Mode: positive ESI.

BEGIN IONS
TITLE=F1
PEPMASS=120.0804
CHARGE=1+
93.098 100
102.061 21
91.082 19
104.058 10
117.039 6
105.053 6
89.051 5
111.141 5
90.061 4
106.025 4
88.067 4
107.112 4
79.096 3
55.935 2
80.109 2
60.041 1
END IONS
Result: Tentative composition C8H10N+. A better scan would help confirm this. Some main peaks are unassigned, so the spectrum may be mixed. RT = 501 s

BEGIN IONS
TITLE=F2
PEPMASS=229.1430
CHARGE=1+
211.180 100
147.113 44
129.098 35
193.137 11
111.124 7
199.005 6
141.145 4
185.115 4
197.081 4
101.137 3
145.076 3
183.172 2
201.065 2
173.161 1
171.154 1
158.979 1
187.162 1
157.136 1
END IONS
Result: Tentative composition C12H21O4+. A better scan would help confirm this. Some main peaks are unassigned, so the spectrum may be mixed. RT = 501 s

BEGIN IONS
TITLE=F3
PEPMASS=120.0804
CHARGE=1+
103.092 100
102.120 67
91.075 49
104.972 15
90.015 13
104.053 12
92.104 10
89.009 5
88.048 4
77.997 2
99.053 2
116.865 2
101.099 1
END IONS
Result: Tentative composition C8H10N+. A better scan would help confirm this. Some main peaks are unassigned, so the spectrum may be mixed. RT = 502 s

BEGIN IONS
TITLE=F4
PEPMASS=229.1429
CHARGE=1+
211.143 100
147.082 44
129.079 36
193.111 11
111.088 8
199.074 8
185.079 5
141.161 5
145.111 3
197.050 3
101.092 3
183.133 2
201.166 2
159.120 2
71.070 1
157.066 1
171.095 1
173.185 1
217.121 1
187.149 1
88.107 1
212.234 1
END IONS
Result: Tentative composition C12H21O4+. A better scan would help confirm this. Some main peaks are unassigned, so the spectrum may be mixed. RT = 502 s

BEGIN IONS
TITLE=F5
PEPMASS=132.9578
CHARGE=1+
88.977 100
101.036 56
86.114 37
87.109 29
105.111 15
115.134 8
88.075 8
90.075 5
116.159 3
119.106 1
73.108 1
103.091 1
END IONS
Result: Reads as inorganic or metal-containing ion. A better scan would help confirm this. RT = 502 s

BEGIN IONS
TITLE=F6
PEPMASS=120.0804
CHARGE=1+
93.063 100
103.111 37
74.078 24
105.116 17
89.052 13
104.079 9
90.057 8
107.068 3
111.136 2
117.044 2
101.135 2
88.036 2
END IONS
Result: Tentative composition C8H10N+. A better scan would help confirm this. Some main peaks are unassigned, so the spectrum may be mixed. RT = 503 s

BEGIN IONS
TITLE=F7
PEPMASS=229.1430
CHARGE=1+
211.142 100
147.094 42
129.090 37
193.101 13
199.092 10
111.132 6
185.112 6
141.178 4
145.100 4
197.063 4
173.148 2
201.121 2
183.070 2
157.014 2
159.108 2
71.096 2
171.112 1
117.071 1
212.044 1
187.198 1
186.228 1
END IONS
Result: Tentative composition C12H21O4+. A better scan would help confirm this. Some main peaks are unassigned, so the spectrum may be mixed. RT = 503 s

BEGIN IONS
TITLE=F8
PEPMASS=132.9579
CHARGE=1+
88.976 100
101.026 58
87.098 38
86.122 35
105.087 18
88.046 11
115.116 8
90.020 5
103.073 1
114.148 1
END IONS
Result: Reads as inorganic or metal-containing ion. A better scan would help confirm this. RT = 503 s

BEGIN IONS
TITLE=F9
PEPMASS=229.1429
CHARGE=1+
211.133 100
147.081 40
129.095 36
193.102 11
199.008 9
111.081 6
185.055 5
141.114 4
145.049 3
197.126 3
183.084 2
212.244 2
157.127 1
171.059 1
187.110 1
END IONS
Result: Likely formula C12H20O4 ([M+H]+, ion C12H21O4+). RT = 504 s.
Peak formulas, by exact mass: 111.081 C7H11O+ (C5H10O3 lost); 147.081 C10H11O+ (C2H10O3 lost); 211.133 C12H19O3+ (H2O lost)

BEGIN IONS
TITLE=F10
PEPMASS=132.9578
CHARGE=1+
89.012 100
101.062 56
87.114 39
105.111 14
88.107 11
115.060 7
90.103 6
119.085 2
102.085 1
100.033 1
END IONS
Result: Reads as inorganic or metal-containing ion. A better scan would help confirm this. RT = 504 s

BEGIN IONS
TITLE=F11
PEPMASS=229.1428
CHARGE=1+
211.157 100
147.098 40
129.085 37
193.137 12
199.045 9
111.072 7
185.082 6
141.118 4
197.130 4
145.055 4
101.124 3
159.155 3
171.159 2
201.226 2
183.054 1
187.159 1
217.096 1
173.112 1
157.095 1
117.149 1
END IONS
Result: Tentative composition C12H21O4+. A better scan would help confirm this. Some main peaks are unassigned, so the spectrum may be mixed. RT = 505 s

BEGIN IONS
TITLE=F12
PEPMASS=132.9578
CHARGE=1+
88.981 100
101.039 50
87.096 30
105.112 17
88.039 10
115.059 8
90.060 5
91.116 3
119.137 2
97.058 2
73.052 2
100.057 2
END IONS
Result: Reads as inorganic or metal-containing ion. A better scan would help confirm this. RT = 505 s

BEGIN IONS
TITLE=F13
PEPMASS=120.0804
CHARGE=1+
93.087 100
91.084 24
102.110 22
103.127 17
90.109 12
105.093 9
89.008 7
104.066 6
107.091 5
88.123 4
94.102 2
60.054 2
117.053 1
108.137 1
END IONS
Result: Tentative composition C8H10N+. A better scan would help confirm this. Some main peaks are unassigned, so the spectrum may be mixed. RT = 505 s

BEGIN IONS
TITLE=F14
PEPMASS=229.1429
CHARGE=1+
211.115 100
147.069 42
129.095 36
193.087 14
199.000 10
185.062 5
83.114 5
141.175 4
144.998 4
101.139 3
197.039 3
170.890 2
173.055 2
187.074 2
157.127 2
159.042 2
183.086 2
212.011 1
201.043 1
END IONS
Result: Composition C12H21O4+; not identified further. A better scan would help confirm this. Some main peaks are unassigned, so the spectrum may be mixed. RT = 506 s

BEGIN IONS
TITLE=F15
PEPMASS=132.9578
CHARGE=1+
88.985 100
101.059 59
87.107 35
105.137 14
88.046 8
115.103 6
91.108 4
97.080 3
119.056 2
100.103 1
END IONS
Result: Reads as inorganic or metal-containing ion. A better scan would help confirm this. RT = 506 s

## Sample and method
Source: Homo sapiens
Acquired on: LTQ Orbitrap Velos (Thermo Scientific)
Study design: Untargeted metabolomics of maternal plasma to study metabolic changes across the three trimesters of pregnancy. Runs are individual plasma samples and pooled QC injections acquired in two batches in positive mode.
Material: maternal plasma
Title: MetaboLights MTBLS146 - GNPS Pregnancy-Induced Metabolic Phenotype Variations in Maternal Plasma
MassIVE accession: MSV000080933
